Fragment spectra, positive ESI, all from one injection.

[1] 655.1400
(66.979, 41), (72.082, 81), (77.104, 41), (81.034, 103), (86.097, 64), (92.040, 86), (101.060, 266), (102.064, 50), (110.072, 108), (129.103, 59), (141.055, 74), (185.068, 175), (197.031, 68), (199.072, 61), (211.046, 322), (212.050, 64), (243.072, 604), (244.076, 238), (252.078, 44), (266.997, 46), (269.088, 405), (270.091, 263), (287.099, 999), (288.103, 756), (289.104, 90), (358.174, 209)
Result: Ranked ion formulas (unconfirmed): C30H27N2O15+ (score 0.09, explains 93%). Fragments with one fitting formula: 86.097 C5H12N+, 72.082 C4H10N+. RT 392 s.

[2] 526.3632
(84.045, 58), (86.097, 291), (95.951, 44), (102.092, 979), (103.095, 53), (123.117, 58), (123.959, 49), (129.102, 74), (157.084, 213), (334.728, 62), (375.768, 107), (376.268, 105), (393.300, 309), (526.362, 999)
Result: Fragments with one fitting formula: 123.117 C9H15+, 86.097 C5H12N+, 84.045 C4H6NO+. RT 394 s.

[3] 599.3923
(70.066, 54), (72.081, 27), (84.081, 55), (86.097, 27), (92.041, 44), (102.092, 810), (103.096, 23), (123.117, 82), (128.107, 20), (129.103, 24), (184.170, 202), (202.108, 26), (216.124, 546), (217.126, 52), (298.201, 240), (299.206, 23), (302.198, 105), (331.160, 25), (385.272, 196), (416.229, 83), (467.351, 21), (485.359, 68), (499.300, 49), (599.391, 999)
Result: Ranked ion formulas (unconfirmed): C31H55N2O9+ (score 0.09, explains 88%). Fragments with one fitting formula: 123.117 C9H15+, 84.081 C5H10N+, 70.066 C4H8N+. RT 396 s.

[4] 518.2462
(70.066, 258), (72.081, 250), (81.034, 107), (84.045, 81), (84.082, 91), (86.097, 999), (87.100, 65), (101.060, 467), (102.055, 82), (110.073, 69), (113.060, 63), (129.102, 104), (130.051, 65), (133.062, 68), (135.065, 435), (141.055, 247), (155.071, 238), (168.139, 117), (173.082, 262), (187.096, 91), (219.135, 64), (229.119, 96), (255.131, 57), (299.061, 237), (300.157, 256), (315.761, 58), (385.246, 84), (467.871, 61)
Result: Fragments with one fitting formula: 130.051 C5H8NO3+, 102.055 C4H8NO2+, 86.097 C5H12N+, 84.082 C5H10N+, 84.045 C4H6NO+, 81.034 C5H5O+, 72.081 C4H10N+, 70.066 C4H8N+. RT 397 s.

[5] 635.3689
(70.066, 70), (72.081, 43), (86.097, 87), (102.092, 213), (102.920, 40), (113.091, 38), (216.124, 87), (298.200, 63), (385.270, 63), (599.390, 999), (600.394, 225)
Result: Fragments with one fitting formula: 86.097 C5H12N+, 70.066 C4H8N+. RT 398 s.

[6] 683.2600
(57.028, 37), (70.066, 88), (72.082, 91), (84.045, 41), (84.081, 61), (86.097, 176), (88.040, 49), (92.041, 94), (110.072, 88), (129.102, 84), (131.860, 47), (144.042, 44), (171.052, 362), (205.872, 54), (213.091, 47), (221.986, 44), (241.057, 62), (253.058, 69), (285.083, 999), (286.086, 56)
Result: Fragments with one fitting formula: 86.097 C5H12N+, 84.081 C5H10N+, 72.082 C4H10N+, 70.066 C4H8N+. RT 403 s.

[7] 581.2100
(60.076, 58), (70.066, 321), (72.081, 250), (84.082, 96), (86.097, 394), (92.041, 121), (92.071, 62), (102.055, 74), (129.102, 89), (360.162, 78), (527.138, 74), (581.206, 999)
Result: Fragments with one fitting formula: 102.055 C4H8NO2+, 92.071 C3H10NO2+, 86.097 C5H12N+, 84.082 C5H10N+, 72.081 C4H10N+, 70.066 C4H8N+. RT 408 s.

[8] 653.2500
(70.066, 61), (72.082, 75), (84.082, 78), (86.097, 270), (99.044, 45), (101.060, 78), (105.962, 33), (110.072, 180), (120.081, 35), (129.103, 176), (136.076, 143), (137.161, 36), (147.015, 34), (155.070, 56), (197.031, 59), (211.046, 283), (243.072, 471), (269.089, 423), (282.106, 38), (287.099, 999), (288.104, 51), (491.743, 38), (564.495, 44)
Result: Fragments with one fitting formula: 86.097 C5H12N+, 84.082 C5H10N+, 72.082 C4H10N+, 70.066 C4H8N+. RT 409 s.

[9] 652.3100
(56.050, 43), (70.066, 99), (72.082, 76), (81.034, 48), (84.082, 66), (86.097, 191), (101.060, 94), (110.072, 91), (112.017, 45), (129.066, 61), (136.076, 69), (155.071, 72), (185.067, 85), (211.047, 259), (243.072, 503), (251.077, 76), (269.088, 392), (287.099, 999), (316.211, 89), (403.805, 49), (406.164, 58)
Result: Fragments with one fitting formula: 129.066 C5H9N2O2+, 86.097 C5H12N+, 84.082 C5H10N+, 72.082 C4H10N+, 70.066 C4H8N+. RT 410 s.

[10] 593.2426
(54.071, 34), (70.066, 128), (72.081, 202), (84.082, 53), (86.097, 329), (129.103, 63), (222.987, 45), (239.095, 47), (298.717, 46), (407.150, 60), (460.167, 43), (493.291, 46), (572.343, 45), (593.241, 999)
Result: Fragments with one fitting formula: 86.097 C5H12N+, 84.082 C5H10N+, 72.081 C4H10N+, 70.066 C4H8N+. RT 411 s.

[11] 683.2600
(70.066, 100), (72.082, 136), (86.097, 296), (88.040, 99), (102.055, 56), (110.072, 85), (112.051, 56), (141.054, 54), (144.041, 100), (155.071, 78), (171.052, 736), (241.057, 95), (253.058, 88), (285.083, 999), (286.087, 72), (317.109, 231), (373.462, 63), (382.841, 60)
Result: Fragments with one fitting formula: 102.055 C4H8NO2+, 88.040 C3H6NO2+, 86.097 C5H12N+, 72.082 C4H10N+, 70.066 C4H8N+. RT 417 s.

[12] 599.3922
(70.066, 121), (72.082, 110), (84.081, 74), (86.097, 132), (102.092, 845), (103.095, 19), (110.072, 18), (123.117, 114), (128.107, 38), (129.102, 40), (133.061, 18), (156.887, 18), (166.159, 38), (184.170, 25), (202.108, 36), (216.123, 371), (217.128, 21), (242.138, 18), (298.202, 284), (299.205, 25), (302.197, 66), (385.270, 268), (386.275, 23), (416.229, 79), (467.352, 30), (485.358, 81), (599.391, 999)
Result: Fragments with one fitting formula: 123.117 C9H15+, 86.097 C5H12N+, 84.081 C5H10N+, 72.082 C4H10N+, 70.066 C4H8N+. RT 419 s.

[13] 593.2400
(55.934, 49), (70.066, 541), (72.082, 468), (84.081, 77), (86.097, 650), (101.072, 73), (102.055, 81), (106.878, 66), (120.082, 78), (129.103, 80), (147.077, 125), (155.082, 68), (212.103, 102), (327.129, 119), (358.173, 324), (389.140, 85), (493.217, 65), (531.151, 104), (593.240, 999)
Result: Ranked ion formulas (unconfirmed): C21H41N2O17+ (score 0.12, explains 84%). Fragments with one fitting formula: 147.077 C5H11N2O3+, 120.082 C8H10N+, 102.055 C4H8NO2+, 101.072 C4H9N2O+, 86.097 C5H12N+, 84.081 C5H10N+, 72.082 C4H10N+, 70.066 C4H8N+. RT 425 s.

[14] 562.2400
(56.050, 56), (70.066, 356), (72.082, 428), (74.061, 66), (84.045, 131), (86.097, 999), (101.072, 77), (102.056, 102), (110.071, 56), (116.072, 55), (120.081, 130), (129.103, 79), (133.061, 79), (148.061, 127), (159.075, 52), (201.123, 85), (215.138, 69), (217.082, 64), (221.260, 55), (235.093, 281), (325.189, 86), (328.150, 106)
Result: Fragments with one fitting formula: 120.081 C8H10N+, 116.072 C5H10NO2+, 110.071 C5H8N3+, 102.056 C4H8NO2+, 101.072 C4H9N2O+, 86.097 C5H12N+, 84.045 C4H6NO+, 74.061 C3H8NO+, 72.082 C4H10N+, 70.066 C4H8N+, 56.050 C3H6N+. RT 426 s.

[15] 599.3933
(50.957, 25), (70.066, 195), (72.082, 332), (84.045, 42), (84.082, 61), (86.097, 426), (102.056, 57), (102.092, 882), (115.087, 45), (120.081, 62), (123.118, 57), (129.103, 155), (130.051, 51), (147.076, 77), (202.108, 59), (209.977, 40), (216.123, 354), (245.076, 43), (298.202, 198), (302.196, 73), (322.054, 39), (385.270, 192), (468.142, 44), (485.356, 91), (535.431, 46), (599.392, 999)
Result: Fragments with one fitting formula: 147.076 C5H11N2O3+, 130.051 C5H8NO3+, 123.118 C9H15+, 120.081 C8H10N+, 115.087 C5H11N2O+, 102.056 C4H8NO2+, 86.097 C5H12N+, 84.082 C5H10N+, 72.082 C4H10N+, 70.066 C4H8N+. RT 427 s.

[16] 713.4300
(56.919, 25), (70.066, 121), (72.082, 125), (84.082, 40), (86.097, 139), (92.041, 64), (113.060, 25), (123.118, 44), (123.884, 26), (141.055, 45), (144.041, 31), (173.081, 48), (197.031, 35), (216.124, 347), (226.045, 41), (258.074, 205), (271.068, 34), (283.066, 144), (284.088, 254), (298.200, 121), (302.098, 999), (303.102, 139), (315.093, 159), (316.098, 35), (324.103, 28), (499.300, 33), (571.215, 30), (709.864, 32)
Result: Fragments with one fitting formula: 86.097 C5H12N+, 72.082 C4H10N+, 70.066 C4H8N+. RT 429 s.

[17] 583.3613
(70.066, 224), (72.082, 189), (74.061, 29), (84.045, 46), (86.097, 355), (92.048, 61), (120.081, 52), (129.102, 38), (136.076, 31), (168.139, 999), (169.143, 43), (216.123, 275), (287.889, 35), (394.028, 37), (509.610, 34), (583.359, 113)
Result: Fragments with one fitting formula: 86.097 C5H12N+, 72.082 C4H10N+, 70.066 C4H8N+. RT 430 s.

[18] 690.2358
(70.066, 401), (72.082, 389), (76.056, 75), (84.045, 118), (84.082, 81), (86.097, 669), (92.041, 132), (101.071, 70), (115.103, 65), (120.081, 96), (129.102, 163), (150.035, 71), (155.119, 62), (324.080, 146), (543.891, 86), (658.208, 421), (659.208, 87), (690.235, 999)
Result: Fragments with one fitting formula: 120.081 C8H10N+, 101.071 C4H9N2O+, 86.097 C5H12N+, 84.082 C5H10N+, 84.045 C4H6NO+, 72.082 C4H10N+, 70.066 C4H8N+. RT 432 s.

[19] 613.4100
(70.066, 350) <C4H8N+>, (72.082, 420) <C4H10N+>, (84.082, 203) <C5H10N+>, (86.097, 607) <C5H12N+>, (92.048, 161), (101.072, 71) <C4H9N2O+>, (102.056, 84) <C4H8NO2+>, (116.107, 999) <C6H14NO+>, (119.935, 48), (127.931, 60), (129.103, 72) <C6H13N2O+>, (130.050, 54) <C5H8NO3+>, (133.061, 57) <C4H9N2O3+>, (138.819, 53), (216.123, 63) <C10H18NO4+>, (298.202, 240) <C16H28NO4+>, (399.285, 120) <C21H39N2O5+>, (506.131, 59), (613.408, 582) <precursor>
Result: Ion formula probably C32H57N2O9+. A better scan would help confirm this. Estimated probability 0.61. RT 433 s.

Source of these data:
Organism: Nostoc punctiforme
Acquired on: Q Exactive
Preparation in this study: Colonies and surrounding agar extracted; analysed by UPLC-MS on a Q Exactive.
Sample: strain: ATCC 29133 (PCC 73102); genotype: pks2 knockout; extract: colony and surrounding agar
Title: Nostoc punctiforme ATCC 29133
MassIVE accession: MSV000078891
